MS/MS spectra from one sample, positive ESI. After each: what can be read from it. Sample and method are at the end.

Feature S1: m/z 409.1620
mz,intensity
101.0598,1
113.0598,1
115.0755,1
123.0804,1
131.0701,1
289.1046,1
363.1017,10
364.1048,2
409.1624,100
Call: Ion formula C22H26NaO6+; adduct and structure open. Another ion of the same compound would help confirm this. RT 351 s.

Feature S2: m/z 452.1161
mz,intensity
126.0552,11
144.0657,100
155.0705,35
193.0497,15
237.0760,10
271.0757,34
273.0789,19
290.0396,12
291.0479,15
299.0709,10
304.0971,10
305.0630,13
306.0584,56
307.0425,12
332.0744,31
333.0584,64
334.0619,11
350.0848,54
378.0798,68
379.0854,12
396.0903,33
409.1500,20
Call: Losses from the precursor: C6H10O4 to 306.0584. C24H22NO6S+; most likely C24H21NO6S as [M+H]+. No structure assigned. Estimated probability 0.74. RT 322 s.

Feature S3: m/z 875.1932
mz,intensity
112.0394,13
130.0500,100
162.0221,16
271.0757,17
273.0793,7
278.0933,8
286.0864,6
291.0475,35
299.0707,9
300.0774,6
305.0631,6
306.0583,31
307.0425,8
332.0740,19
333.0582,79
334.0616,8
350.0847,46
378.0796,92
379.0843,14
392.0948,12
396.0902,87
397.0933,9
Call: C46H39N2O12S2+; most likely C23H19NO6S as [2M+H]+. No structure assigned. Another ion of the same compound would help confirm this. Estimated probability 0.70. RT 302 s.

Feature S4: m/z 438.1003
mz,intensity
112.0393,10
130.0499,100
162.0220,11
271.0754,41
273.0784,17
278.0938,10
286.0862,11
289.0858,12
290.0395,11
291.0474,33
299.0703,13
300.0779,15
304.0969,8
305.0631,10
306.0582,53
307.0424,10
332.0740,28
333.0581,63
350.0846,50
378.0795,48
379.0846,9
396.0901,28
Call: Losses from the precursor: C2H2O to 396.0901, C2H4O2 to 378.0795, C5H8O4 to 306.0582. C23H20NO6S+; most likely C23H19NO6S as [M+H]+. No structure assigned. Likely class: Carboxylic acids and derivatives. Estimated probability 0.82. RT 305 s.

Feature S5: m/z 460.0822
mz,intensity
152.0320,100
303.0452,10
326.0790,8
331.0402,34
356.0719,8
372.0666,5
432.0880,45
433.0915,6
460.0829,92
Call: Losses from the precursor: CO to 432.0880, C5H7NO3 to 331.0402. C23H19NNaO6S+; most likely C23H19NO6S as [M+Na]+. No structure assigned. Another ion of the same compound would help confirm this. Estimated probability 0.77. RT 301 s.

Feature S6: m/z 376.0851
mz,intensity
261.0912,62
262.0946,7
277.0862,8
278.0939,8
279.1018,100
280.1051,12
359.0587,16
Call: Losses from the precursor: NH3 to 359.0587. Ion formula probably C18H18NO6S+. This scan alone may not settle the call. Estimated probability 0.82. RT 289 s.

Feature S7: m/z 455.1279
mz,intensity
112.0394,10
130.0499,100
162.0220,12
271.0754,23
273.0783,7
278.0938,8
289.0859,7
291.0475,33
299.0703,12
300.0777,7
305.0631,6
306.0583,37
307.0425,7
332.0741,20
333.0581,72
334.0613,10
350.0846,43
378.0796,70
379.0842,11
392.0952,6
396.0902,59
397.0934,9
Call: Ion formula probably C23H23N2O6S+. Another ion of the same compound would help confirm this. Estimated probability 0.81. RT 300 s.

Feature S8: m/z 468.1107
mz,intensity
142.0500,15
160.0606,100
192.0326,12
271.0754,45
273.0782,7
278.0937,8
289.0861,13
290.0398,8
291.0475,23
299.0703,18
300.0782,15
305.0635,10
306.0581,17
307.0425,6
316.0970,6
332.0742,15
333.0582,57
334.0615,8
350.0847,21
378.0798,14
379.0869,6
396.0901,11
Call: Losses from the precursor: C6H10O5 to 306.0581. Small ions: 142.0500 C6H8NO3+. Ranked ion formulas (unconfirmed): C24H22NO7S+ (100% of fragment height); C16H26N3O9S2+ (100% of fragment height). RT 301 s.

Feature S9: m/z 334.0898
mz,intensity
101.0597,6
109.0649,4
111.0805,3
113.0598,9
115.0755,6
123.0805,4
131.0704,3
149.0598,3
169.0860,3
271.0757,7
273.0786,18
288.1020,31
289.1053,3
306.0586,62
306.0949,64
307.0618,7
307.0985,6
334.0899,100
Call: Losses from the precursor: CO to 306.0949, C2H4 to 306.0586. Small ions: 115.0755 C6H11O2+, 113.0598 C6H9O2+, 111.0805 C7H11O+, 109.0649 C7H9O+, 101.0597 C5H9O2+. Ranked ion formulas (unconfirmed): C20H16NO2S+ (80% of fragment height). If right, neutral C20H15NO2S, [M+H]+. RT 288 s.

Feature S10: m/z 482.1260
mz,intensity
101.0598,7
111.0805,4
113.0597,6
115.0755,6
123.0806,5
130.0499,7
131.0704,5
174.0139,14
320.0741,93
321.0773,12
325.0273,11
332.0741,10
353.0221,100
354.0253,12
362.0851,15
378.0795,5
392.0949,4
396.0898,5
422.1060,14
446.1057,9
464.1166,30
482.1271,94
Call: Losses from the precursor: H2O to 464.1166, C2H4O2 to 422.1060, C6H10O5 to 320.0741. Small ions: 131.0704 C6H11O3+, 130.0499 C5H8NO3+, 123.0806 C8H11O+, 115.0755 C6H11O2+, 101.0598 C5H9O2+. RT 303 s.

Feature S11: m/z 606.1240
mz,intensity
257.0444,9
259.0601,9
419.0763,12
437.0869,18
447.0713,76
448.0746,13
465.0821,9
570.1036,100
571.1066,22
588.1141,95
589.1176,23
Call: Losses from the precursor: H2O to 588.1141, 2 H2O to 570.1036. C30H24NO13+; most likely C30H23NO13 as [M+H]+. No structure assigned. Estimated probability 0.86. RT 349 s.

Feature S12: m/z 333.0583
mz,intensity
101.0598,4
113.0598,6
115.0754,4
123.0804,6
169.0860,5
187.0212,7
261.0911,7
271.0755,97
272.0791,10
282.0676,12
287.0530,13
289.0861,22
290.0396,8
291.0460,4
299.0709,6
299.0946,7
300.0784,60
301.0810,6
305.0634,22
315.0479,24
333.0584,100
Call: Likely metal adduct ion. Estimated probability 0.54. RT 301 s.

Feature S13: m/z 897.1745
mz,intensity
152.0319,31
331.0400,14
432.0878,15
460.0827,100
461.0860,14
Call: C46H38N2NaO12S2+; most likely C23H19NO6S as [2M+Na]+. No structure assigned. Another ion of the same compound would help confirm this. Estimated probability 0.75. RT 301 s.

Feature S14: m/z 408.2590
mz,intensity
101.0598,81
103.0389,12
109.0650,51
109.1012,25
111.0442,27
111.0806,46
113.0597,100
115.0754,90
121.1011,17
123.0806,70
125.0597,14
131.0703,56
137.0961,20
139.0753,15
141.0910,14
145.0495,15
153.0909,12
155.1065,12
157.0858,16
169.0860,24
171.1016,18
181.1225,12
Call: C19H38NO8+; most likely C19H34O8 as [M+NH4]+. No structure assigned. Estimated probability 0.77. RT 290 s.

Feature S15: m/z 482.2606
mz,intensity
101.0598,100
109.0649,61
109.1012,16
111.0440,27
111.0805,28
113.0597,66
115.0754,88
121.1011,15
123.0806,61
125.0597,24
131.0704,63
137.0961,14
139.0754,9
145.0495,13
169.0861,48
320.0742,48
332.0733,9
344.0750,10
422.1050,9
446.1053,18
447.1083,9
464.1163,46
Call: Small ions: 131.0704 C6H11O3+, 125.0597 C7H9O2+, 123.0806 C8H11O+, 115.0754 C6H11O2+, 113.0597 C6H9O2+, 111.0805 C7H11O+, 109.0649 C7H9O+, 101.0598 C5H9O2+. Ranked ion formulas (unconfirmed): C21H40NO11+ (79% of fragment height). RT 294 s.

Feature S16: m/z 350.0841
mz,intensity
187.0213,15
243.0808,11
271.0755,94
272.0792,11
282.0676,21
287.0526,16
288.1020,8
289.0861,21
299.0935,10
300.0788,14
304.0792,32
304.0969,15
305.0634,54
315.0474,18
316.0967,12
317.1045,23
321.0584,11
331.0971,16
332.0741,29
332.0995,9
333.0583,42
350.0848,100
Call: Losses from the precursor: NH3 to 333.0583, H2O to 332.0741, CH3NO to 305.0634, CH2O2 to 304.0792. C20H16NO3S+; most likely C20H15NO3S as [M+H]+. No structure assigned. Estimated probability 0.77. RT 301 s.

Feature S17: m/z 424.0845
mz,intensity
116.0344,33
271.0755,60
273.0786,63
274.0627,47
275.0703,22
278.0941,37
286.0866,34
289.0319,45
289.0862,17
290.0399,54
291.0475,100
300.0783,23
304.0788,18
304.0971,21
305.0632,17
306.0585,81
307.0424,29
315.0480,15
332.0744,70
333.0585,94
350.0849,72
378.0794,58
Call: Losses from the precursor: CH2O2 to 378.0794, C2H2O3 to 350.0849. Small ions: 116.0344 C4H6NO3+. Ranked ion formulas (unconfirmed): C22H18NO6S+ (100% of fragment height); C14H22N3O8S2+ (100% of fragment height). If right, neutral C22H17NO6S, [M+H]+. RT 297 s.

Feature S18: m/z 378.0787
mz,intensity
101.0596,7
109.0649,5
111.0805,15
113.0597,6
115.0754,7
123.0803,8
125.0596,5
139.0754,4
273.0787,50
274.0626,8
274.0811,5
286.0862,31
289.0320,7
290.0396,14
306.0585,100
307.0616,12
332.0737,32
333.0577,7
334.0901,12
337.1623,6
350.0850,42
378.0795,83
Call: Losses from the precursor: CO to 350.0850, CO2 to 334.0901, CH2O2 to 332.0737. Ion formula probably C21H16NO4S+. Another ion of the same compound would help confirm this. Estimated probability 0.75. RT 304 s.

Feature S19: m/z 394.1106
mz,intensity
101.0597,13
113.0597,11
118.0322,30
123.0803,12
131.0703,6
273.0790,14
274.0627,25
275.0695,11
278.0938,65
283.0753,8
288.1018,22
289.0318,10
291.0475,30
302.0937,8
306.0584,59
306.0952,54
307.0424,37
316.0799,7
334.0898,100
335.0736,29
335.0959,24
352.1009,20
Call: Losses from the precursor: C2H2O to 352.1009, C2H4O2 to 334.0898. Ion formula probably C22H20NO4S+. Estimated probability 0.77. RT 327 s.

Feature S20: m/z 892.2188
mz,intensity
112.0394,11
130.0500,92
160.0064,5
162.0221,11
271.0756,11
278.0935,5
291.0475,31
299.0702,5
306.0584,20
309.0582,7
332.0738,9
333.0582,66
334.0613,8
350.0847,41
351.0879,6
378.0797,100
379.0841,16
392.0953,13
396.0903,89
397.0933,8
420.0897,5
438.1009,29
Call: C46H42N3O12S2+; most likely C23H19NO6S as [2M+NH4]+. No structure assigned. Another ion of the same compound would help confirm this. Estimated probability 0.73. RT 302 s.

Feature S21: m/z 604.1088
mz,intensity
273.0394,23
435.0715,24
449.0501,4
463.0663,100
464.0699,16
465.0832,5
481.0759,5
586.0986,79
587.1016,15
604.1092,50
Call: Losses from the precursor: H2O to 586.0986. C30H22NO13+; most likely C30H21NO13 as [M+H]+. No structure assigned. Estimated probability 0.86. RT 296 s.

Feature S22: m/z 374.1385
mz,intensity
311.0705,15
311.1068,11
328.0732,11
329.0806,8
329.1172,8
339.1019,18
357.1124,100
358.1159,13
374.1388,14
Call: Losses from the precursor: NH3 to 357.1124, H2O + NH3 to 339.1019. Ion formula probably C23H20NO4+. Estimated probability 0.81. RT 319 s.

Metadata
Organism or sample type: Streptomyces sp.
Acquired on: Q Exactive
Extract: methanol
Time: 14 days
Method: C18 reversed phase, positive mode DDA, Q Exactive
Material: culture extract
Medium: ISP-2 agar
Study: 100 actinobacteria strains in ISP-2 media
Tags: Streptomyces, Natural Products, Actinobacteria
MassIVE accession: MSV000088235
